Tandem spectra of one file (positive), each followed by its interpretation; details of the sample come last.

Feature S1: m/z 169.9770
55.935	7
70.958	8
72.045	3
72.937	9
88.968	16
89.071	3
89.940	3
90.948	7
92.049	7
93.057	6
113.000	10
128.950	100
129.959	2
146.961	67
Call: Likely inorganic or metal-containing ion. tR 7.7 min.

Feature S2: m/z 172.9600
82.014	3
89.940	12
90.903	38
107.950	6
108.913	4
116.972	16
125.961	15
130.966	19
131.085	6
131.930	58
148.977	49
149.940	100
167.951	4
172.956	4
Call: Likely inorganic or metal-containing ion. tR 7.9 min.

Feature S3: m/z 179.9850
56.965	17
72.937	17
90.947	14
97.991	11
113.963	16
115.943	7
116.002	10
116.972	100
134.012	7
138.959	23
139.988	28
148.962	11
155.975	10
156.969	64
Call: Likely iron adduct ion: FeC5H6N3O+. tR 7.9 min.

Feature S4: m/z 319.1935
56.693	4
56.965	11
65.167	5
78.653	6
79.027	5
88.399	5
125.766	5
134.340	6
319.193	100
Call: Likely calcium adduct ion: CaC18H31O2+. A better scan would help confirm this. tR 7.9 min.

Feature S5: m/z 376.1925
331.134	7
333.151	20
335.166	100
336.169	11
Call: Candidate ion formulas, none certain: C21H30NO3S+ (score 0.18, explains 60%). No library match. tR 7.9 min.

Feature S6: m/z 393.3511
95.085	37	C7H11+
107.086	7	C8H11+
109.101	34	C8H13+
121.101	20	C9H13+
123.117	8	C9H15+
147.117	9	C11H15+
161.133	8
163.148	10	C12H19+
175.148	7	C13H19+
177.163	12	C13H21+
189.163	11	C14H21+
201.163	10	C15H21+
203.179	12	C15H23+
393.351	100	C29H45+ precursor
Call: Best ion formula, uncertain: C29H45+. tR 8.0 min.

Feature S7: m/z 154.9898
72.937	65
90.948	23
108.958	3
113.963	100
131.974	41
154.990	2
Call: Likely inorganic or metal-containing ion. tR 8.0 min.

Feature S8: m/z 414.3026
56.050	15	C3H6N+
61.011	5	C2H5S+
78.085	3
79.947	3
95.085	5	C7H11+
104.053	71	C4H10NS+
129.124	4
133.032	39	C5H9O2S+
150.058	100	C5H12NO2S+
170.126	4
342.848	5
366.300	15	C22H40NO3+
380.746	4
Call: Likely the lipid FA 18:1 amide of methionine (C23H43NO3S, [M+H]+). tR 8.0 min.

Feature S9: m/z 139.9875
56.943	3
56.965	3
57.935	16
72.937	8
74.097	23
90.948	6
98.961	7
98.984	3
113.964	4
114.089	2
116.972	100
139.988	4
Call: Likely inorganic or metal-containing ion. tR 8.1 min.

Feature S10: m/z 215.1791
74.097	7
107.085	8	C8H11+
109.101	6	C8H13+
121.101	9	C9H13+
131.085	31	C10H11+
133.928	30
145.101	37	C11H13+
149.940	8
151.937	66
159.116	37	C12H15+
173.132	27	C13H17+
189.198	6
192.963	6
215.179	100	C16H23+ precursor
Call: Ion formula C16H23+; adduct and structure open. tR 8.1 min.

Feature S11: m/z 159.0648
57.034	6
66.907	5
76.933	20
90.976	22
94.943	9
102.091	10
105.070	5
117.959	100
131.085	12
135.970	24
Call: Likely inorganic or metal-containing ion. A better scan would help confirm this. tR 8.1 min.

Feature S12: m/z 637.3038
57.070	69	C4H9+
83.049	39	C5H7O+
105.069	5	C8H9+
141.069	6	C11H9+
147.116	50	C11H15+
239.047	15	C11H12O4P+
320.369	5
337.023	100	C11H15O8P2+
393.084	42	C15H23O8P2+
469.117	20	C21H27O8P2+
525.180	49	C25H35O8P2+
581.241	72	C29H43O8P2+
582.241	10
637.304	9	C33H51O8P2+ precursor
Call: Best ion formula, uncertain: C33H51O8P2+. tR 8.1 min.
Possible structures for C33H50O8P2 [M+H]+ (probability): CC(C)(C)c1ccc(OP2(=O)OCC3(CO2)COP(=O)(Oc2ccc(C(C)(C)C)cc2C(C)(C)C)OC3)c(C(C)(C)C)c1 (0.49); none of these (0.51)

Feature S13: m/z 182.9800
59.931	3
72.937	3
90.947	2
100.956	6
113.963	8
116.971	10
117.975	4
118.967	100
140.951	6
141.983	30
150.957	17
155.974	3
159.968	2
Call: Likely inorganic or metal-containing ion. tR 8.1 min.

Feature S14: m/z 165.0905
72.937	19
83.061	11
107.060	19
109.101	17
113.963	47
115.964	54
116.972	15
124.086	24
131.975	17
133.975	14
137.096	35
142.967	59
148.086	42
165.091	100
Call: Ion formula C10H13O2+; adduct and structure open. Much of the strong signal is not assigned to this ion. tR 8.1 min.

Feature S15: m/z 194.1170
58.065	20	C3H8N+
70.942	3
71.952	2
72.937	1
90.030	2
107.049	2
111.968	16
111.984	2
112.966	3
129.979	7
130.966	16
135.044	62	C8H7O2+
148.977	20
194.117	100	C11H16NO2+ precursor
Call: Tentatively (4-carboxyphenyl)methyl-trimethylazanium, C[N+](C)(C)Cc1ccc(C(=O)O)cc1 (C11H16NO2, [M]+). tR 8.2 min.
Possible structures for C11H16NO2 [M]+ (probability): (4-carboxyphenyl)methyl-trimethylazanium, C[N+](C)(C)Cc1ccc(C(=O)O)cc1 (0.53); none of these (0.47)

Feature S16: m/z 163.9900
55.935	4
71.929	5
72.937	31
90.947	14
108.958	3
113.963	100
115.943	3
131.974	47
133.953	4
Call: Likely inorganic or metal-containing ion. tR 8.2 min.

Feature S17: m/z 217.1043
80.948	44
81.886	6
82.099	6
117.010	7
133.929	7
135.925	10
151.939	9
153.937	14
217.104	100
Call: Likely inorganic or metal-containing ion. tR 8.2 min.

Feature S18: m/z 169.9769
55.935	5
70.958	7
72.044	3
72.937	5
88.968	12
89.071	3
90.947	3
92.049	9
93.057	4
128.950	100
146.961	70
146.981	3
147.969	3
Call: Likely inorganic or metal-containing ion. tR 8.2 min.

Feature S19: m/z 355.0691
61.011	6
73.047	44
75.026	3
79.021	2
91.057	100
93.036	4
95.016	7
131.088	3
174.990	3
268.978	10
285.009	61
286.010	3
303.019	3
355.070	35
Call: Likely siloxane background ion. tR 8.2 min.

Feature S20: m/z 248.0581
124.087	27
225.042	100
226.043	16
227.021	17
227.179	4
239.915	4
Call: Likely siloxane background ion. tR 8.3 min.

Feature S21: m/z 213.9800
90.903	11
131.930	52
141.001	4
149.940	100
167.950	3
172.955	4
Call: Likely inorganic or metal-containing ion. tR 8.3 min.

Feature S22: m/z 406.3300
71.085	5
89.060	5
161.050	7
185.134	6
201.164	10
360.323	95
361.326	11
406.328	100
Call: Fragments with one fitting formula: 89.060 C4H9O2+, 71.085 C5H11+. Formula: undetermined. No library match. tR 8.4 min.

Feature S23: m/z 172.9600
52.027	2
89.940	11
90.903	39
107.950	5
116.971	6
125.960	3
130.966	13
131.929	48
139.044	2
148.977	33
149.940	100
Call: Likely inorganic or metal-containing ion. tR 8.4 min.

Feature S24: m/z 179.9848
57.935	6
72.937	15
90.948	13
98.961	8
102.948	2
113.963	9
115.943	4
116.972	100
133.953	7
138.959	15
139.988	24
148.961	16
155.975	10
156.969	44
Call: Likely iron adduct ion: FeC5H6N3O+. tR 8.4 min.

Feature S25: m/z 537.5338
57.058	3
228.046	4
240.039	3
281.293	32
282.278	100	C18H36NO+
299.305	19	C18H39N2O+
Call: [M+H]+ of C34H68N2O2; probably N-[2-(hexadecanoylamino)ethyl]hexadecanamide, CCCCCCCCCCCCCCCC(=O)NCCNC(=O)CCCCCCCCCCCCCCC or a near isomer. Class: Fatty Acyls. tR 8.4 min.
Possible structures for C34H68N2O2 [M+H]+ (probability): N-[2-(hexadecanoylamino)ethyl]hexadecanamide, CCCCCCCCCCCCCCCC(=O)NCCNC(=O)CCCCCCCCCCCCCCC (0.73); 2-hexyl-N-[2-(2-hexyldecanoylamino)ethyl]decanamide, CCCCCCCCC(CCCCCC)C(=O)NCCNC(=O)C(CCCCCC)CCCCCCCC (0.04); none of these (0.23)

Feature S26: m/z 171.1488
72.045	54	C3H6NO+
72.937	21
83.086	6	C6H11+
89.071	77	C3H9N2O+
89.940	6
90.948	5
92.049	5	C6H6N+
107.950	7
116.971	27
125.961	6
130.966	19
147.970	6
148.977	38
171.149	100	C9H19N2O+ precursor
Call: Best ion formula, uncertain: C9H19N2O+. This spectrum alone may not be enough to confirm it. tR 8.4 min.
Possible structures for C9H18N2O [M+H]+ (probability): 3-Cyclohexyl-1,1-dimethylurea, CN(C)C(=O)NC1CCCCC1 (0.36); none of these (0.64)

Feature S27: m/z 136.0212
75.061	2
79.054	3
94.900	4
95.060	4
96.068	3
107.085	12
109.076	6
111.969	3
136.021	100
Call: Likely inorganic or metal-containing ion. A better scan would help confirm this. tR 8.4 min.

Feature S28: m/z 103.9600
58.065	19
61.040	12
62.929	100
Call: Likely inorganic or metal-containing ion. A better scan would help confirm this. tR 8.5 min.

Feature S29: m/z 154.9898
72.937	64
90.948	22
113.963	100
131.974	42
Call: Likely inorganic or metal-containing ion. tR 8.5 min.

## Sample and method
Organism: Mus musculus
MS platform: Q Exactive
Method: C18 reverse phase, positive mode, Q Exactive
Time: necropsy
Treatment: MV
Strain: C57BL/6N
Extract: methanol-water (1:1)
Material: stool
Sleep: ad libitum
Latitude and longitude as deposited: 42.06 N, 87.67 W
Title: ONR Primary - Stool
